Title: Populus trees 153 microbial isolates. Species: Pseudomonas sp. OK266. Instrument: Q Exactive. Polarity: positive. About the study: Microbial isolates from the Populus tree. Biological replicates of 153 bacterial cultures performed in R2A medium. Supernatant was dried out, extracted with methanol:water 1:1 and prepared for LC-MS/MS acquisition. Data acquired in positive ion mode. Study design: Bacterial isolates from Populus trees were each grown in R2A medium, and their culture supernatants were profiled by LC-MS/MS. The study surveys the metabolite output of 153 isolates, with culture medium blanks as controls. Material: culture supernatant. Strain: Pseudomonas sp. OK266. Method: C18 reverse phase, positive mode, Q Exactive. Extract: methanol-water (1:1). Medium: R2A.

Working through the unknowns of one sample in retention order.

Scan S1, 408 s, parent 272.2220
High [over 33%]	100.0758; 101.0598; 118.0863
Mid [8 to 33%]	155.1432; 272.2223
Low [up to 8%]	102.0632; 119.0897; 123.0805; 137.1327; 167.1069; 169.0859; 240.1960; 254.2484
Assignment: Likely formula C15H29NO3 ([M+H]+, ion C15H30NO3+). Confidence 0.79.
Assigned peaks: 272.2223 precursor | 155.1432 C10H19O+ | 118.0863 C5H12NO2+ | 101.0598 C5H9O2+ | 100.0758 C5H10NO+

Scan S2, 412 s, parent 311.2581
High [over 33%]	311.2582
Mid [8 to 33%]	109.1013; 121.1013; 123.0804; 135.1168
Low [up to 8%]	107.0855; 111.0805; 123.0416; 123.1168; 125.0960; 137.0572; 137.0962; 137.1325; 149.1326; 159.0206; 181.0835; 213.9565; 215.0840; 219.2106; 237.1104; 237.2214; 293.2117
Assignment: A weak lead: MG 16:1, C19H36O4, [M+H-H2O]+. Confidence 0.54.
Assigned peaks: 311.2582 precursor | 237.2214 C16H29O+ | 219.2106 C16H27+ | 149.1326 C11H17+ | 137.1325 C10H17+ | 137.0962 C9H13O+ | 135.1168 C10H15+ | 125.0960 C8H13O+ | 123.1168 C9H15+ | 123.0804 C8H11O+ | 121.1013 C9H13+ | 111.0805 C7H11O+ | 109.1013 C8H13+ | 107.0855 C8H11+

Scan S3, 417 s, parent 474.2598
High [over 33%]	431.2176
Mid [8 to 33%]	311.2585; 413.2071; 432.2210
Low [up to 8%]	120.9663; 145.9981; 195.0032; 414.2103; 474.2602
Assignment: A weak lead: LPE 16:1, C21H42NO7P, [M+Na]+. Confidence 0.52.
Assigned peaks: 474.2602 precursor | 431.2176 C19H37NaO7P+ | 413.2071 C19H35NaO6P+ | 311.2585 C19H35O3+

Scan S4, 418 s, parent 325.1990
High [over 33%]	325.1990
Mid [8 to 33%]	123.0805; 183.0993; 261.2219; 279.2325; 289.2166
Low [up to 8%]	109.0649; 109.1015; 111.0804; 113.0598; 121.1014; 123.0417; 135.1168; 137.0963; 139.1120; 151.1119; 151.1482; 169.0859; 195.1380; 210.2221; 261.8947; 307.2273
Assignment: Likely formula C16H30O5 ([M+Na]+, ion C16H30NaO5+). Confidence 0.76.
Assigned peaks: 325.1990 precursor | 195.1380 C12H19O2+ | 183.0993 C8H16NaO3+ | 169.0859 C9H13O3+ | 151.1482 C11H19+ | 151.1119 C10H15O+ | 139.1120 C9H15O+ | 137.0963 C9H13O+ | 135.1168 C10H15+ | 123.0805 C8H11O+ | 123.0417 C5H8NaO2+ | 121.1014 C9H13+ | 113.0598 C6H9O2+ | 111.0804 C7H11O+ | 109.1015 C8H13+ | 109.0649 C7H9O+

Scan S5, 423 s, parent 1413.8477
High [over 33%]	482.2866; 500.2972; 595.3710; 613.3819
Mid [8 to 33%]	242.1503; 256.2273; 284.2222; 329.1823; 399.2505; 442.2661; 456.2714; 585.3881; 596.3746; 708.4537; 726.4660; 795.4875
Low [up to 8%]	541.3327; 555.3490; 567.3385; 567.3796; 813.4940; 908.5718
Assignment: Tentative composition C66H117N12O21+. Another ion of the same compound would help confirm this. Much of the strong signal is not assigned to this ion.

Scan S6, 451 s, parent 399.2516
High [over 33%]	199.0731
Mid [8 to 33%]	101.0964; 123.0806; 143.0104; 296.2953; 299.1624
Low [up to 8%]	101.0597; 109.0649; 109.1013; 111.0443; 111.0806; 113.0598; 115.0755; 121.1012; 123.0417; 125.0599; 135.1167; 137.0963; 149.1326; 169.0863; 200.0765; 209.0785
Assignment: [M+H]+ of C18H39O7P, probably Tri(butoxyethyl)phosphate, CCCCOCCOP(=O)(OCCOCCCC)OCCOCCCC. Likely class: Organic phosphoric acids and derivatives. Confidence 0.89.
Ranked candidates for C18H39O7P [M+H]+: Tri(butoxyethyl)phosphate, CCCCOCCOP(=O)(OCCOCCCC)OCCOCCCC 89% | none of these 11%
Assigned peaks: 299.1624 C12H28O6P+ (piece *OP(=O)(OCCOCCCC)OCCOCCCC) | 199.0731 C6H16O5P+ | 143.0104 C2H8O5P+ | 137.0963 C9H13O+ | 125.0599 C7H9O2+ | 123.0806 C8H11O+ | 121.1012 C9H13+ | 115.0755 C6H11O2+ | 113.0598 C6H9O2+ | 109.1013 C8H13+ | 109.0649 C7H9O+ | 101.0964 C6H13O+ (piece *CCOCCCC)

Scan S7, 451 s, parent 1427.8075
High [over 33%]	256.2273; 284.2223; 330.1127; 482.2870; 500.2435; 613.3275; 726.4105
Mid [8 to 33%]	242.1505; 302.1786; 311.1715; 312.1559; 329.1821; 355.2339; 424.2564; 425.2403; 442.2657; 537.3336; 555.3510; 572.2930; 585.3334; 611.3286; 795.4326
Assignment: No annotation.

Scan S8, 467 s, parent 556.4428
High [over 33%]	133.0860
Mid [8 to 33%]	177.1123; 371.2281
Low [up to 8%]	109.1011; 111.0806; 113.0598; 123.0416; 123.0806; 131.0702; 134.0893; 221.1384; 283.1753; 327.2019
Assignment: Tentatively Octaethylene glycol monododecyl ether, CCCCCCCCCCCCOCCOCCOCCOCCOCCOCCOCCOCCO or a related isomer (C28H58O9, [M+NH4]+). Confidence 0.67.
Ranked candidates for C28H58O9 [M+NH4]+: Octaethylene glycol monododecyl ether, CCCCCCCCCCCCOCCOCCOCCOCCOCCOCCOCCOCCO 67% | none of these 33%
Assigned peaks: 371.2281 C16H35O9+ | 221.1384 C10H21O5+ | 177.1123 C8H17O4+ | 133.0860 C6H13O3+ | 131.0702 C6H11O3+ | 123.0806 C8H11O+

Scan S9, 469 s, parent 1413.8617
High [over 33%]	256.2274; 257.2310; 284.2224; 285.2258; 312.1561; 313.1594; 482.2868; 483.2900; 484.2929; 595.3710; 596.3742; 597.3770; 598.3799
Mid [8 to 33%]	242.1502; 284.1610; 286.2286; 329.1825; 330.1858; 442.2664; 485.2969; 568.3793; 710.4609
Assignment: No confident match or formula.

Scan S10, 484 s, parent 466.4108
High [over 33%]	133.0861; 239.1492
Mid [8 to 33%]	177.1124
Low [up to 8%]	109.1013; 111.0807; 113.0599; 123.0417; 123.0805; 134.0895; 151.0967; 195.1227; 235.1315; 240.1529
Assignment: Tentative composition C25H56NO6+. Confidence 0.57.
Ranked candidates for C25H52O6 [M+NH4]+: CCCCCCCCCCCCCCCOCCOCCOCCOCCOCCO 22% | CCCCCCCCCCCCCC(C)OCCOCCOCCOCCOCCO (in silico) 3% | none of these 75%
Assigned peaks: 239.1492 C10H23O6+ | 195.1227 C8H19O5+ | 151.0967 C6H15O4+ | 123.0805 C8H11O+

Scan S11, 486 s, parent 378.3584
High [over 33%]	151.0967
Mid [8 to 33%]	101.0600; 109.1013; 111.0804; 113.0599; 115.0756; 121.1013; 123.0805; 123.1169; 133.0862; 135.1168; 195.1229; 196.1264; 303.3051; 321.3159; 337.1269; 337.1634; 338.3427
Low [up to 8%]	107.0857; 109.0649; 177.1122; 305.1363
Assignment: Tentatively 2-[2-(2-pentadecoxyethoxy)ethoxy]ethanol, CCCCCCCCCCCCCCCOCCOCCOCCO or a related isomer (C21H44O4, [M+NH4]+). Confidence 0.53.
Ranked candidates for C21H44O4 [M+NH4]+: 2-[2-(2-pentadecoxyethoxy)ethoxy]ethanol, CCCCCCCCCCCCCCCOCCOCCOCCO 53% | none of these 47%
Assigned peaks: 151.0967 C6H15O4+ | 135.1168 C10H15+ | 123.1169 C9H15+ | 123.0805 C8H11O+ | 121.1013 C9H13+ | 115.0756 C6H11O2+ | 113.0599 C6H9O2+ | 111.0804 C7H11O+ | 109.1013 C8H13+ | 109.0649 C7H9O+ | 107.0857 C8H11+ | 101.0600 C5H9O2+

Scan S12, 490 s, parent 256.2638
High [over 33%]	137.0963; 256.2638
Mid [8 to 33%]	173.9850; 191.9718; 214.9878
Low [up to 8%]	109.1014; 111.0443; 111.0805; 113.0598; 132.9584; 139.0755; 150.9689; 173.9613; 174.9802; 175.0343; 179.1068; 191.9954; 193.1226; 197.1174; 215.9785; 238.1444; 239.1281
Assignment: Tentative composition C16H34NO+. The call may need more than this one scan.

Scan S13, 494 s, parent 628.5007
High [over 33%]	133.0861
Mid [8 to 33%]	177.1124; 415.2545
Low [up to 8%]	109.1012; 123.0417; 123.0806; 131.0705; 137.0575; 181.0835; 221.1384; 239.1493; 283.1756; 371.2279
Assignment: Tentatively CCCCCCCCCCCCCCOCCOCCOCCOCCOCCOCCOCCOCCOCCO or a related isomer (C32H66O10, [M+NH4]+). Likely class: Organooxygen compounds. Confidence 0.52.
Ranked candidates for C32H66O10 [M+NH4]+: CCCCCCCCCCCCCCOCCOCCOCCOCCOCCOCCOCCOCCOCCO 52% | none of these 48%
Assigned peaks: 415.2545 C18H39O10+ | 177.1124 C8H17O4+ | 133.0861 C6H13O3+ | 131.0705 C6H11O3+

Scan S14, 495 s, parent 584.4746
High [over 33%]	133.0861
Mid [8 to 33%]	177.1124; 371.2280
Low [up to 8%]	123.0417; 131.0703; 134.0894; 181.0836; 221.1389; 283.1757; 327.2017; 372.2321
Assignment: Tentative composition C30H66NO9+. Likely class: Organooxygen compounds. Confidence 0.66.
Ranked candidates for C30H62O9 [M+NH4]+: CCCCCCCCCCCCCCOCCOCCOCCOCCOCCOCCOCCOCCO 47% | none of these 53%
Assigned peaks: 371.2280 C16H35O9+ | 327.2017 C14H31O8+ | 283.1757 C12H27O7+ | 177.1124 C8H17O4+ | 133.0861 C6H13O3+

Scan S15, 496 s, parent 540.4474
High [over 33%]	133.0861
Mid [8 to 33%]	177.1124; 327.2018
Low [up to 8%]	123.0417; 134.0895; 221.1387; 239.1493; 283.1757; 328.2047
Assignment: Tentatively CCCCCCCCCCCCCCOCCOCCOCCOCCOCCOCCOCCO or a related isomer (C28H58O8, [M+NH4]+). Likely class: Organooxygen compounds. Confidence 0.51.
Ranked candidates for C28H58O8 [M+NH4]+: CCCCCCCCCCCCCCOCCOCCOCCOCCOCCOCCOCCO 51% | CCCCCCCCCCCCC(C)OCCOCCOCCOCCOCCOCCOCCO (in silico) 3% | none of these 46%
Assigned peaks: 327.2018 C14H31O8+ | 283.1757 C12H27O7+ | 239.1493 C10H23O6+
